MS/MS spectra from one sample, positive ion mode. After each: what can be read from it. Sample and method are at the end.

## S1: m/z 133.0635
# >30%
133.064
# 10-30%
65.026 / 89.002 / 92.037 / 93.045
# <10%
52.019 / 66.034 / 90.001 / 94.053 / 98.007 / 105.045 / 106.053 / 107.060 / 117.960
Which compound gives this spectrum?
Mass differences fit HCN to 106.053. By mass alone: 105.045 C6H5N2+, 93.045 C5H5N2+, 66.034 C4H4N+. No formula scored well. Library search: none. Elutes at 7.9 min.

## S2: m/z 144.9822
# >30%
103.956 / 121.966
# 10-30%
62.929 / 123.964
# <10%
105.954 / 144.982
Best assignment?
Reads as inorganic or metal-containing ion. Elutes at 7.7 min.

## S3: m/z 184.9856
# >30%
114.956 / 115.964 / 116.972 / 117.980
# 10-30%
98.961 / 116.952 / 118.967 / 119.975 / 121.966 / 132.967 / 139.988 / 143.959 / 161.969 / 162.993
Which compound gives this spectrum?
Reads as inorganic or metal-containing ion. Elutes at 7.8 min.

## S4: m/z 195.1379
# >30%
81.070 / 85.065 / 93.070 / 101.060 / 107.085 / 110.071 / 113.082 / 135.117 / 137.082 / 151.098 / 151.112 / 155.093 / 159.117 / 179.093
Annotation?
Mass differences fit 2 H2O to 159.117, C2H4O2 to 135.117. By mass alone: 151.112 C10H15O+, 135.117 C10H15+, 107.085 C8H11+, 101.060 C5H9O2+, 93.070 C7H9+, 85.065 C5H9O+, 81.070 C6H9+. No formula scored well. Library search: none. Elutes at 7.8 min.

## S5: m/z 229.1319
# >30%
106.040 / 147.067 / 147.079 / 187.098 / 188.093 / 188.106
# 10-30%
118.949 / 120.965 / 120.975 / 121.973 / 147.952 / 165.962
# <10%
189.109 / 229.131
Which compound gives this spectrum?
No formula scored well. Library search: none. Elutes at 7.9 min.

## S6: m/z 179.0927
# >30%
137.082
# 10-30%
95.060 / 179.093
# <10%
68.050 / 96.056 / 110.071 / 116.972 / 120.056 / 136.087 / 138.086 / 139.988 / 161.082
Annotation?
Ion C8H11N4O+, likely [M+H]+ of C8H10N4O; structure open. Elutes at 7.8 min.
Assigned peaks: 179.093 C8H11N4O+ precursor; 137.082 C6H9N4+ (C2H2O lost); 120.056 C6H6N3+ (C2H5NO lost); 96.056 C4H6N3+ (C4H5NO lost); 95.060 C5H7N2+ (C3H4N2O lost); 68.050 C4H6N+ (C4H5N3O lost)

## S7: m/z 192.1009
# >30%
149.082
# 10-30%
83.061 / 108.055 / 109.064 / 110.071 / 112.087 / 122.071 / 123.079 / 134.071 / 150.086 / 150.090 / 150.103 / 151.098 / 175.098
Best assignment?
Mass differences fit C2H2O to 150.090. By mass alone: 151.098 C7H11N4+, 150.103 C8H12N3+, 149.082 C7H9N4+, 134.071 C7H8N3+, 122.071 C6H8N3+, 112.087 C5H10N3+, 83.061 C4H7N2+. No formula scored well. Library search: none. Elutes at 7.8 min.

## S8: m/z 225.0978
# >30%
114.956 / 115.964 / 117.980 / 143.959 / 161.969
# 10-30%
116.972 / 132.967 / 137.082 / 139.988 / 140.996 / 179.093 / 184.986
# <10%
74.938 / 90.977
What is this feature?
Tentative composition C9H13N4O3+. This spectrum alone may not be enough to confirm it. Some main peaks are unassigned, so the spectrum may be mixed. Elutes at 7.9 min.

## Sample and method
MS platform: Q Exactive
Sample metadata: run type: blank
Title: Mice GI lumen contents
